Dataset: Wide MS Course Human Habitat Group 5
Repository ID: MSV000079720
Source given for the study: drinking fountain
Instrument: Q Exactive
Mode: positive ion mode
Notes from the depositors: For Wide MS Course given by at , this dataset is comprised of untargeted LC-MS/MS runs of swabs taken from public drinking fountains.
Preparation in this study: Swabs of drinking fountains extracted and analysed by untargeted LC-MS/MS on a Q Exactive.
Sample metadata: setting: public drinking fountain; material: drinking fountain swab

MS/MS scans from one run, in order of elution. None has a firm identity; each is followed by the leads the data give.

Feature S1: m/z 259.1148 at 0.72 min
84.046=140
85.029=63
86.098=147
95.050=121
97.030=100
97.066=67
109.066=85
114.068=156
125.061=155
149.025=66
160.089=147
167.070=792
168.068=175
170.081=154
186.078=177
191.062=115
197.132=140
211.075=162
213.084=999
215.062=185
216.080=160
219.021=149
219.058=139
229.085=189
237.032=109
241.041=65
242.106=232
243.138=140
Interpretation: No formula scored well. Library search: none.

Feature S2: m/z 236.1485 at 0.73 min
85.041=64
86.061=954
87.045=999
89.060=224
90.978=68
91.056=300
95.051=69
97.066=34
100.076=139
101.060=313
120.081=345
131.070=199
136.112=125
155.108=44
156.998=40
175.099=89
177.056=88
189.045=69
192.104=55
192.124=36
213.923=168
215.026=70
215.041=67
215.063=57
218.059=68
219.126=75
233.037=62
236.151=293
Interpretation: Best ion formula, uncertain: C10H22NO5+. Estimated probability 0.58.
Annotated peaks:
86.061: C4H8NO+
87.045: C4H7O2+
89.060: C4H9O2+
100.076: C5H10NO+
101.060: C5H9O2+
120.081: C8H10N+
131.070: C6H11O3+
136.112: C9H14N+
236.151: C10H22NO5+ precursor
Candidates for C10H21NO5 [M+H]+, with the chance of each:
2-[2-(2-hydroxyethoxy)ethoxy]ethyl 4-aminobutanoate, NCCCC(=O)OCCOCCOCCO, p=0.16
other, p=0.84

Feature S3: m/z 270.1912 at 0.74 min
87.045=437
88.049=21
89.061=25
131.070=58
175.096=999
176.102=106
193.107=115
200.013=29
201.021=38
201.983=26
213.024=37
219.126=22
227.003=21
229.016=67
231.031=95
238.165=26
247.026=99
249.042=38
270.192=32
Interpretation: Likely formula C11H24O6 ([M+NH4]+, ion C11H28NO6+). A better scan would help confirm this. Estimated probability 0.74.
Annotated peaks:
87.045: C4H7O2+
131.070: C6H11O3+
175.096: C8H15O4+
193.107: C8H17O5+
270.192: C11H28NO6+ precursor
